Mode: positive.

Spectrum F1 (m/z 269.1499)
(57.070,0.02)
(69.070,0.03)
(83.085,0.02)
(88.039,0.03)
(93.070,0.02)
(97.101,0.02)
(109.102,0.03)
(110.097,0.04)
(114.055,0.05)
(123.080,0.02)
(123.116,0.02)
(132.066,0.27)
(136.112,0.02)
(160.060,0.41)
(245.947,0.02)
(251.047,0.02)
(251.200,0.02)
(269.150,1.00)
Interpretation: Small ions: 132.066 C5H10NO3+, 114.055 C5H8NO2+, 110.097 C7H12N+, 109.102 C8H13+, 97.101 C7H13+, 93.070 C7H9+, 88.039 C3H6NO2+, 83.085 C6H11+, 69.070 C5H9+, 57.070 C4H9+. Ranked ion formulas (unconfirmed): C13H21N2O4+ 0.42. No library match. Retention 68 s.

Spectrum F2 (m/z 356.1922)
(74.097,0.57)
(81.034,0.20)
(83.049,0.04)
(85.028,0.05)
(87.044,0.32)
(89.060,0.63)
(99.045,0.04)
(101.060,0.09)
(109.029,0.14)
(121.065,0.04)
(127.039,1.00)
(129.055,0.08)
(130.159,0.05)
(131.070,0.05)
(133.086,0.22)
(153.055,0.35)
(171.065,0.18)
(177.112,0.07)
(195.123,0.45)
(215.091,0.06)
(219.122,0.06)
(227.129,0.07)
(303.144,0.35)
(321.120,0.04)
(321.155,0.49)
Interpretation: Best ion formula, uncertain: C14H30NO9+. This spectrum alone may not be enough to confirm it. (p = 0.53). Retention 174 s.
Assigned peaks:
  321.155 C14H25O8+
  303.144 C14H23O7+
  227.129 C12H19O4+
  219.122 C10H19O5+
  195.123 C8H19O5+
  177.112 C8H17O4+
  171.065 C8H11O4+
  153.055 C8H9O3+
  131.070 C6H11O3+
  129.055 C6H9O3+
  127.039 C6H7O3+
  121.065 C8H9O+
  109.029 C6H5O2+
  101.060 C5H9O2+
  99.045 C5H7O2+
  89.060 C4H9O2+
  87.044 C4H7O2+
  85.028 C4H5O2+
  83.049 C5H7O+
  81.034 C5H5O+

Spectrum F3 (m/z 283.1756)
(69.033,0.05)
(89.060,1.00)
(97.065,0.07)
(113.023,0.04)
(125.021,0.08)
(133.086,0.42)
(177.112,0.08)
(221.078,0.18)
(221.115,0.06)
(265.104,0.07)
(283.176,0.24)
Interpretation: [M+H]+ of C12H26O7; best candidate, uncertain: Hexaethylene glycol, OCCOCCOCCOCCOCCOCCO. Likely class: Organooxygen compounds. (p = 0.62). Retention 184 s.
Assigned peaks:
  283.176 precursor
  177.112 C8H17O4+
  113.023 C5H5O3+
  97.065 C6H9O+
  89.060 C4H9O2+
  69.033 C4H5O+
Possible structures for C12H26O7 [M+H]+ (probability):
  Hexaethylene glycol, OCCOCCOCCOCCOCCOCCO: 62%
  OCCOCCOCCOCCOCCC(O)CO: 4%
  something else: 34%

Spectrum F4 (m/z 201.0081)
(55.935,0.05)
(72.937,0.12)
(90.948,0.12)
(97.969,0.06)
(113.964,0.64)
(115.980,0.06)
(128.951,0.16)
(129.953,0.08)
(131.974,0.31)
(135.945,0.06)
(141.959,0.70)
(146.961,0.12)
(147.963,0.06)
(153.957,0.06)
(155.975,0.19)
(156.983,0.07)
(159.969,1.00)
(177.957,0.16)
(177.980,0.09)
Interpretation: Likely inorganic or metal-containing ion. (p = 0.80). Retention 136 s.

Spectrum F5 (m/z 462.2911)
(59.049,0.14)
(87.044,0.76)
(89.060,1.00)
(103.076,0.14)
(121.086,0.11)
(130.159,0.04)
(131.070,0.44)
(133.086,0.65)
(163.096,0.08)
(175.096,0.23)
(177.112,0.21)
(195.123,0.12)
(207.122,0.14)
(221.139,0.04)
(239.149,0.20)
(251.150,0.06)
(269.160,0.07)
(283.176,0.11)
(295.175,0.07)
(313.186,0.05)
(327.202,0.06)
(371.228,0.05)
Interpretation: Tentatively OCCOCCOCCOCCOCCOCCOCCOCCOCCOCO or a related isomer (C19H40O11, [M+NH4]+). (p = 0.51). Retention 201 s.
Assigned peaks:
  371.228 C16H35O9+
  327.202 C14H31O8+
  313.186 C13H29O8+
  283.176 C12H27O7+
  269.160 C11H25O7+
  251.150 C11H23O6+
  239.149 C10H23O6+
  221.139 C10H21O5+
  207.122 C9H19O5+
  195.123 C8H19O5+
  177.112 C8H17O4+
  175.096 C8H15O4+
  163.096 C7H15O4+
  131.070 C6H11O3+
  121.086 C5H13O3+
  103.076 C5H11O2+
  89.060 C4H9O2+
  87.044 C4H7O2+
  59.049 C3H7O+

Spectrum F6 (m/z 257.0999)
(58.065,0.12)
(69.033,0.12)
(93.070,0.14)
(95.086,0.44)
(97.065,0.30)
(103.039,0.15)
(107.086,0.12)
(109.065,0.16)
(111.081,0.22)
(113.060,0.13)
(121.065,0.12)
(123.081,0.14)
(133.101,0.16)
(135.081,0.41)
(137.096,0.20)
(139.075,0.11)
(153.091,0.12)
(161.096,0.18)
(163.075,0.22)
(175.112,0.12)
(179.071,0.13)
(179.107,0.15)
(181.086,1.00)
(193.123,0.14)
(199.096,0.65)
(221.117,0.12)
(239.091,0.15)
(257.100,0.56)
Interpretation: Best ion formula, uncertain: C10H18NaO6+. (p = 0.52). Retention 195 s.
Assigned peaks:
  257.100 precursor
  199.096 C10H15O4+
  181.086 C10H13O3+
  179.071 C10H11O3+
  163.075 C10H11O2+
  153.091 C9H13O2+
  139.075 C8H11O2+
  137.096 C9H13O+
  135.081 C9H11O+
  123.081 C8H11O+
  121.065 C8H9O+
  113.060 C6H9O2+
  111.081 C7H11O+
  109.065 C7H9O+
  107.086 C8H11+
  103.039 C4H7O3+
  97.065 C6H9O+
  95.086 C7H11+
  93.070 C7H9+
  69.033 C4H5O+

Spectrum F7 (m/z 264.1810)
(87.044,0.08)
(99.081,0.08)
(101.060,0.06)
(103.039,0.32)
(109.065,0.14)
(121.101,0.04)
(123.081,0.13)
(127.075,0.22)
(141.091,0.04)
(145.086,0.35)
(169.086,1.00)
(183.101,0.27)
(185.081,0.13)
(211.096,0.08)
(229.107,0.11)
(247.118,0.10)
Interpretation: Ion C12H26NO5+, likely [M+NH4]+ of C12H22O5; structure open. (p = 0.85). Retention 185 s.
Assigned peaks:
  183.101 C10H15O3+
  169.086 C9H13O3+
  145.086 C7H13O3+
  141.091 C8H13O2+
  127.075 C7H11O2+
  123.081 C8H11O+
  121.101 C9H13+
  109.065 C7H9O+
  103.039 C4H7O3+
  101.060 C5H9O2+
  99.081 C6H11O+
  87.044 C4H7O2+

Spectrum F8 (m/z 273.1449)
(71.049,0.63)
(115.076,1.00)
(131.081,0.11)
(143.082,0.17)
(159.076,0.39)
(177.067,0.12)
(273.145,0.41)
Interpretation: Best ion formula, uncertain: C12H21N2O5+. (p = 0.63). Retention 144 s.
Assigned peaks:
  273.145 precursor
  159.076 C6H11N2O3+
  143.082 C6H11N2O2+
  131.081 C5H11N2O2+
  115.076 C6H11O2+
  71.049 C4H7O+

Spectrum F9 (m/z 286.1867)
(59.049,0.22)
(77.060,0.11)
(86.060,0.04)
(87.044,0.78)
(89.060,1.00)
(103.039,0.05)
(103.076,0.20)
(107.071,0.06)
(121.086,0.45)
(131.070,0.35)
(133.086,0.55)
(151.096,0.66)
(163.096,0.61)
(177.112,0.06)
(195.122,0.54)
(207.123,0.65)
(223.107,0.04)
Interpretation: Ion C11H28NO7+, likely [M+NH4]+ of C11H24O7; structure open. (p = 0.82). Retention 169 s.
Assigned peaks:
  207.123 C9H19O5+
  195.122 C8H19O5+
  177.112 C8H17O4+
  151.096 C6H15O4+
  131.070 C6H11O3+
  121.086 C5H13O3+
  107.071 C4H11O3+
  103.076 C5H11O2+
  103.039 C4H7O3+
  89.060 C4H9O2+
  87.044 C4H7O2+
  77.060 C3H9O2+
  59.049 C3H7O+
Possible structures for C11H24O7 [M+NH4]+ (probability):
  COC(O)COCCOCCOCCOCCO: 22%
  something else: 78%

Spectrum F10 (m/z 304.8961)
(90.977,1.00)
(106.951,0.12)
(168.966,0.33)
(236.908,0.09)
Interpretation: Likely inorganic or metal-containing ion. A better scan would help confirm this. (p = 0.52). Retention 44 s.

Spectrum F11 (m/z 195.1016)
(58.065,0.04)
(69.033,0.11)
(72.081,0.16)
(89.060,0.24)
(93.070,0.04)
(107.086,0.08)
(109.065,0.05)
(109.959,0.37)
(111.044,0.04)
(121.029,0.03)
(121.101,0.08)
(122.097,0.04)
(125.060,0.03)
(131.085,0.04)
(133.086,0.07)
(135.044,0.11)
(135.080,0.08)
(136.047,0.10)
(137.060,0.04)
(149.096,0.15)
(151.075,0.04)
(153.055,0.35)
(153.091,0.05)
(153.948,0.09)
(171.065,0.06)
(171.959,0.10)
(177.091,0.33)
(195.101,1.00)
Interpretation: Ion C11H15O3+, likely [M+H]+ of C11H14O3; structure open. (p = 0.77). Retention 202 s.
Assigned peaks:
  195.101 precursor
  177.091 C11H13O2+
  153.091 C9H13O2+
  153.055 C8H9O3+
  151.075 C9H11O2+
  149.096 C10H13O+
  137.060 C8H9O2+
  135.080 C9H11O+
  135.044 C8H7O2+
  131.085 C10H11+
  125.060 C7H9O2+
  121.101 C9H13+
  121.029 C7H5O2+
  111.044 C6H7O2+
  109.065 C7H9O+
  107.086 C8H11+
  93.070 C7H9+
  69.033 C4H5O+

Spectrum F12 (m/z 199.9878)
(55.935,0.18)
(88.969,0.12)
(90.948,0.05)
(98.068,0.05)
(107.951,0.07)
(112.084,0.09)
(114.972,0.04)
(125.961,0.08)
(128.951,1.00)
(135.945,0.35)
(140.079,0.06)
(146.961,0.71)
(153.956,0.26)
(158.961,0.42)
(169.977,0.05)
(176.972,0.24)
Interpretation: Likely inorganic or metal-containing ion. (p = 0.80). Retention 184 s.

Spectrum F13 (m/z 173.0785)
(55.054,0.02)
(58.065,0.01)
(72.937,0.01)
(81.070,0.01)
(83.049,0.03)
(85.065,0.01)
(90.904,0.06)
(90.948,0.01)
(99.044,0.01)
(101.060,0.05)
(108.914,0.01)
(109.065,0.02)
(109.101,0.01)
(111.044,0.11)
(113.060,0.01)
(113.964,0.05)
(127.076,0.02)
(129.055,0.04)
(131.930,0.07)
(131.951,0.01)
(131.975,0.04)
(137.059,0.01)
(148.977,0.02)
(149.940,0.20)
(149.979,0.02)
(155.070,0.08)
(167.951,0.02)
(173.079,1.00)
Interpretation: Best ion formula, uncertain: C6H14NaO4+. This spectrum alone may not be enough to confirm it. Retention 137 s.

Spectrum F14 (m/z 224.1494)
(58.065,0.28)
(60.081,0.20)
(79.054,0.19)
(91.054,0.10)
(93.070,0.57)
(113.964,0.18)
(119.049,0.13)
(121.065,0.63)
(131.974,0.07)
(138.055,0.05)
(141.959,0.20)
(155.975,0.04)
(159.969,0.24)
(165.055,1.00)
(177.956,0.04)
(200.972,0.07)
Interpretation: Small ions: 60.081 C3H10N+, 58.065 C3H8N+. No confident formula. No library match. Retention 148 s.

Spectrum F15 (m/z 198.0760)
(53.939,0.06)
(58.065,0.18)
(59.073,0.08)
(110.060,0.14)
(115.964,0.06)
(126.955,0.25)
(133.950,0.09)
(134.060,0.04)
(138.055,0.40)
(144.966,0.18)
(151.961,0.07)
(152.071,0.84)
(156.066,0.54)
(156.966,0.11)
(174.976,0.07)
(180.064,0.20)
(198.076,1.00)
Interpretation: Ion C9H12NO4+, likely [M+H]+ of C9H11NO4; structure open. (p = 0.89). Retention 151 s.
Assigned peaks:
  198.076 precursor
  156.066 C7H10NO3+
  152.071 C8H10NO2+
  138.055 C7H8NO2+
  134.060 C8H8NO+
  110.060 C6H8NO+
  58.065 C3H8N+

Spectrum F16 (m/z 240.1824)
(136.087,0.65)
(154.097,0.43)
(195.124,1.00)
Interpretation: Composition C10H26NO5+; not identified further. A better scan would help confirm this. Retention 131 s.

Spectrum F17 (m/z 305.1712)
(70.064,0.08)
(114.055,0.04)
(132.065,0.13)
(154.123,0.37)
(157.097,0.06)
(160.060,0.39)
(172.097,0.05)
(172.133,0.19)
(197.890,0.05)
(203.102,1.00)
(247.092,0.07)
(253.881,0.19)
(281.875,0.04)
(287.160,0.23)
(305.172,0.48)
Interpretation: Ion C13H25N2O6+, likely [M+H]+ of C13H24N2O6; structure open. (p = 0.90). Retention 67 s.
Assigned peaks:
  305.172 precursor
  287.160 C13H23N2O5+
  247.092 C9H15N2O6+
  203.102 C8H15N2O4+
  172.133 C9H18NO2+
  172.097 C8H14NO3+
  160.060 C6H10NO4+
  157.097 C7H13N2O2+
  154.123 C9H16NO+
  132.065 C5H10NO3+
  114.055 C5H8NO2+
  70.064 C4H8N+

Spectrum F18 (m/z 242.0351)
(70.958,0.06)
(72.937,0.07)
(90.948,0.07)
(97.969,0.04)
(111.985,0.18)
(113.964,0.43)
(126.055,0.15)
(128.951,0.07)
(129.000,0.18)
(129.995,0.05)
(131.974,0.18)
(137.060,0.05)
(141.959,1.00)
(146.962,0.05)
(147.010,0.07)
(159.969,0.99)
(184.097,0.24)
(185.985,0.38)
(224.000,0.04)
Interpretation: Likely inorganic or metal-containing ion. (p = 0.80). Retention 137 s.

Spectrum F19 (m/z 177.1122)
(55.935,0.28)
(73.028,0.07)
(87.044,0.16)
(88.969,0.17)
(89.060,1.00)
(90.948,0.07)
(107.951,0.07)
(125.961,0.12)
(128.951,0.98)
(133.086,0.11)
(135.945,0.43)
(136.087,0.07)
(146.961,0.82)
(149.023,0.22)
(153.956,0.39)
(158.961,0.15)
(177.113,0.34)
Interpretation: Composition C8H17O4+; not identified further. Much of the strong signal is not assigned to this ion. Retention 153 s.

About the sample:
Organism listed for the study: Cyanobacteria
MS platform: Q Exactive
Preparation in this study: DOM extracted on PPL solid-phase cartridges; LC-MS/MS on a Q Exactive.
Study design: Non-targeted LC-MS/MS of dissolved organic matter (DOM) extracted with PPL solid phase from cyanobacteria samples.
Material: dissolved organic matter PPL extract
Extract: PPL solid phase extraction
Title: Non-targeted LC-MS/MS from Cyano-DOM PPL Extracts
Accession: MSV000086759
